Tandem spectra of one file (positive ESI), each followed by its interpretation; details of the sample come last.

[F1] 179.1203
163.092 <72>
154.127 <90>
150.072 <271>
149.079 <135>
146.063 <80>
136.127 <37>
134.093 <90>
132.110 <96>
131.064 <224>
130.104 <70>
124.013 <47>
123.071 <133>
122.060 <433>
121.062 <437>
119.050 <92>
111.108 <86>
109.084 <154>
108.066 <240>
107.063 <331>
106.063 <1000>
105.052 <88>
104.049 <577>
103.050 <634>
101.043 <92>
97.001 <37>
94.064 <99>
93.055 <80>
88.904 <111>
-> Best ion formula, uncertain: C10H15N2O+. This scan alone may not settle the call. RT 6.5 min.
Annotated peaks: 122.060 = C7H8NO+ (C3H7N lost); 121.062 = C8H9O+ (C2H6N2 lost); 119.050 = C8H7O+ (C2H8N2 lost); 106.063 = C7H8N+ (C3H7NO lost); 104.049 = C7H6N+ (C3H9NO lost); 94.064 = C6H8N+ (C4H7NO lost)

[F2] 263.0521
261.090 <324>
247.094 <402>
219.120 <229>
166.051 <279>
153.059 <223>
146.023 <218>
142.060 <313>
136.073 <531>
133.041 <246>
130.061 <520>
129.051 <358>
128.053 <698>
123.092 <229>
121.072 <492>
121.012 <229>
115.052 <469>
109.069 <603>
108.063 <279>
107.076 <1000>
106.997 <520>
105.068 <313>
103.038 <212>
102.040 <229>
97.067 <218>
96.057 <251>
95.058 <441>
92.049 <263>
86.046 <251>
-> Small ions: 103.038 C4H7O3+. No confident formula. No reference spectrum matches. RT 6.6 min.

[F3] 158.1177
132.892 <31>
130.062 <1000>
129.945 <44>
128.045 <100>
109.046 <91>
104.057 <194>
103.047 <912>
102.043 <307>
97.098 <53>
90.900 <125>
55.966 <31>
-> Best ion formula, uncertain: C8H16NO2+. Some main peaks are unassigned, so the spectrum may be mixed. RT 6.6 min.

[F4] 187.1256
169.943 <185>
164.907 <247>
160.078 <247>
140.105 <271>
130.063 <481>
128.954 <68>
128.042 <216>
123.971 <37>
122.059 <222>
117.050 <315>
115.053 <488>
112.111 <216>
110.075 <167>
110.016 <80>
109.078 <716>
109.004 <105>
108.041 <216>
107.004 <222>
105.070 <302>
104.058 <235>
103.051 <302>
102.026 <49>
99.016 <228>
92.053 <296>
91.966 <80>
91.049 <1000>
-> Precursor loses C6H6 to 109.078. Small ions: 112.111 C7H14N+. No confident formula. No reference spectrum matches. RT 6.7 min.

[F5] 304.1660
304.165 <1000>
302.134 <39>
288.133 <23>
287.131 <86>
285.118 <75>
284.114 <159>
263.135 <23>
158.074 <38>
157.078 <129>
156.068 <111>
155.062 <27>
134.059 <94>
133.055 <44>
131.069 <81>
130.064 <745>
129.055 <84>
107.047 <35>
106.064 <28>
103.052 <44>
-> Best ion formula, uncertain: C16H22N3O3+. RT 6.7 min.
Annotated peaks: 304.165 = C16H22N3O3+ (precursor); 134.059 = C8H8NO+; 130.064 = C9H8N+; 129.055 = C6H9O3+

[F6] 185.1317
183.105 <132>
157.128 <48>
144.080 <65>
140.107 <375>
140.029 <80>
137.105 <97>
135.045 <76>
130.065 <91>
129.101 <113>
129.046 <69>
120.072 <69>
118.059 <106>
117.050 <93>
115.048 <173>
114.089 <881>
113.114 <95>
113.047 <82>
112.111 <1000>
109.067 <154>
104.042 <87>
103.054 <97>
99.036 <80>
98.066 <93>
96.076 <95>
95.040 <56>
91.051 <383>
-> No confident formula. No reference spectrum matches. RT 6.8 min.

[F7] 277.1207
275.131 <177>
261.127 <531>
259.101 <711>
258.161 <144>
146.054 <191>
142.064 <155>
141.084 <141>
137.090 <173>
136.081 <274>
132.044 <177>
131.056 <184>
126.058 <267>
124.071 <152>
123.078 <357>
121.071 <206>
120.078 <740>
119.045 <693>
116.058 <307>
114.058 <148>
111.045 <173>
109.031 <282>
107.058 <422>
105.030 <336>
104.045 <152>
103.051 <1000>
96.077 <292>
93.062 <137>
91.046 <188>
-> Small ions: 111.045 C6H7O2+. No confident formula. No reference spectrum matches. RT 6.9 min.

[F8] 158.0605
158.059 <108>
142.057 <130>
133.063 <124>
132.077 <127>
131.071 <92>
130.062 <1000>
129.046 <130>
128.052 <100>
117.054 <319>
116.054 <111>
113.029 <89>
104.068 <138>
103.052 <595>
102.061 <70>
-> Composition C10H8NO+; not identified further. RT 7.2 min.

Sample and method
Source: Bacteria (unidentified marine isolate)
MS platform: micrOTOF-Q II
Extract: ethyl acetate
Insecticidal activity class: C
Method: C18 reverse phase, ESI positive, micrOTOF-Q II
Material: bacterial culture extract
Medium: A1 liquid medium
Study: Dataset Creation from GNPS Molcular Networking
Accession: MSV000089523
